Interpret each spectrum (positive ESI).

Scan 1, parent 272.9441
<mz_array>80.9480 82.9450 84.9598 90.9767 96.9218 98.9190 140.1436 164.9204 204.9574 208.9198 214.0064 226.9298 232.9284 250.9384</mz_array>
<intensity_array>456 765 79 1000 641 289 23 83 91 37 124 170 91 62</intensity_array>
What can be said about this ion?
Reads as inorganic or metal-containing ion. (p = 0.80). It comes off at 0.2 min.

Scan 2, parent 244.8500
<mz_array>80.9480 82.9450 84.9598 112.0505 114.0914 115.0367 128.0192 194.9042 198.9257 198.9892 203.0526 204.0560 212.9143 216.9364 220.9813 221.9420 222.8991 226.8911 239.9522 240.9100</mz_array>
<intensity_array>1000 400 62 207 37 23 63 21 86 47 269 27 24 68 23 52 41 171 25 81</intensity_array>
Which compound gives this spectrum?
Reads as inorganic or metal-containing ion. (p = 0.80). It comes off at 0.3 min.

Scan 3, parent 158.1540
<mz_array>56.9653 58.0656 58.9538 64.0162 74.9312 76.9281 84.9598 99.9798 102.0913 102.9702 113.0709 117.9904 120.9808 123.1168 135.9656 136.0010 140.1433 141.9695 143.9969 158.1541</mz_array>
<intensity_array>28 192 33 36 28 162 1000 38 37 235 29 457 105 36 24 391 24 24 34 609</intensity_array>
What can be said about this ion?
Ion formula probably C9H20NO+. Much of the strong signal is not assigned to this ion. It comes off at 0.3 min.

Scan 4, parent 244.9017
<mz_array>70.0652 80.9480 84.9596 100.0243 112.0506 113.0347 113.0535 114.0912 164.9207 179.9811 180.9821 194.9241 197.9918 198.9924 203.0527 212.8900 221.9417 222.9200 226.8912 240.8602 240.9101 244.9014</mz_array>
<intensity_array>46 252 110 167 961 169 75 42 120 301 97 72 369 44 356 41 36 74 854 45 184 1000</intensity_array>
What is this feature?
Reads as inorganic or metal-containing ion. A better scan would help confirm this. (p = 0.78). It comes off at 0.3 min.

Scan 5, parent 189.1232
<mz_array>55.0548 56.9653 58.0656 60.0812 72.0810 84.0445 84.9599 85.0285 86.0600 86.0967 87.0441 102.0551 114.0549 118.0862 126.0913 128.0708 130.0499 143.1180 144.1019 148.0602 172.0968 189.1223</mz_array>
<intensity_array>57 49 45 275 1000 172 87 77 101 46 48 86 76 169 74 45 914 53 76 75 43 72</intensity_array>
<annotation>"C4H7+" "" "C3H8N+" "C3H10N+" "C4H10N+" "C4H6NO+" "" "C4H5O2+" "C4H8NO+" "C5H12N+" "C4H7O2+" "C4H8NO2+ loss of C4H9NO" "C5H8NO2+ loss of C3H9NO" "C5H12NO2+ loss of C3H5NO" "C7H12NO+ loss of CH5NO2" "C6H10NO2+ loss of C2H7NO" "C5H8NO3+ loss of C3H9N" "C7H15N2O+ loss of CH2O2" "C7H14NO2+ loss of CH3NO" "" "C8H14NO3+ loss of NH3" "precursor"</annotation>
Identity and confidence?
Ion C8H17N2O3+, likely [M+H]+ of C8H16N2O3; structure open. (p = 0.73). It comes off at 0.3 min.

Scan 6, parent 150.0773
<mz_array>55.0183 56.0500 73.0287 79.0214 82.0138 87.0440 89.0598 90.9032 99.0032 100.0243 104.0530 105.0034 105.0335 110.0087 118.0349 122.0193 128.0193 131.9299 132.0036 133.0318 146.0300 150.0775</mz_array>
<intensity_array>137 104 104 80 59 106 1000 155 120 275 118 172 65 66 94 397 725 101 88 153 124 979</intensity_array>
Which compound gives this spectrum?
Ion formula probably C6H8N5+. Much of the strong signal is not assigned to this ion. It comes off at 0.4 min.

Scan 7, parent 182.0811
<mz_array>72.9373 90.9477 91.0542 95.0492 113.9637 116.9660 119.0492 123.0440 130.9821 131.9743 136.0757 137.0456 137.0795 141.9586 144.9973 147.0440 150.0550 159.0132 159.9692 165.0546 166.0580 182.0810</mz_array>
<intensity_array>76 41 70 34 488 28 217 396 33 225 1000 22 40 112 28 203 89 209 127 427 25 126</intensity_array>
<annotation>"" "" "C7H7+ benzyl/tropylium" "" "" "" "C8H7O+ loss of CH5NO2" "C7H7O2+ loss of C2H5NO" "" "" "C8H10NO+ tyrosine immonium" "" "" "" "" "C9H7O2+ loss of H2O + NH3" "C8H8NO2+ loss of CH4O" "" "" "C9H9O3+ loss of NH3" "" "precursor"</annotation>
Annotation?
Likely Tyrosine, NC(Cc1ccc(O)cc1)C(=O)O (C9H11NO3, [M+H]+). (p = 0.74). It comes off at 0.4 min.
Structure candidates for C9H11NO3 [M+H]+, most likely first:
Tyrosine, NC(Cc1ccc(O)cc1)C(=O)O: 74%
not listed: 26%

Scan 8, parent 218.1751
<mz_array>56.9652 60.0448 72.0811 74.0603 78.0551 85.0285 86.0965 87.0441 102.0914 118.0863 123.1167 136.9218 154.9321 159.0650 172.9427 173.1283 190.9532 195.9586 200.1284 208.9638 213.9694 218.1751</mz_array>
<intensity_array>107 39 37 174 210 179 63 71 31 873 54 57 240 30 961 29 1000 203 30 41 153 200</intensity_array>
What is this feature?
Ion C11H24NO3+, likely [M+H]+ of C11H23NO3; structure open. Much of the strong signal is not assigned to this ion. It comes off at 0.4 min.

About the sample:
Source given for the study: environmental samples
Mass spectrometer: Q Exactive
Preparation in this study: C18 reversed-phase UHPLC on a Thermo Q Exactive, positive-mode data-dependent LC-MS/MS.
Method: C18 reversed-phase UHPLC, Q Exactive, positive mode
Project: EMP 500 Metabolomics
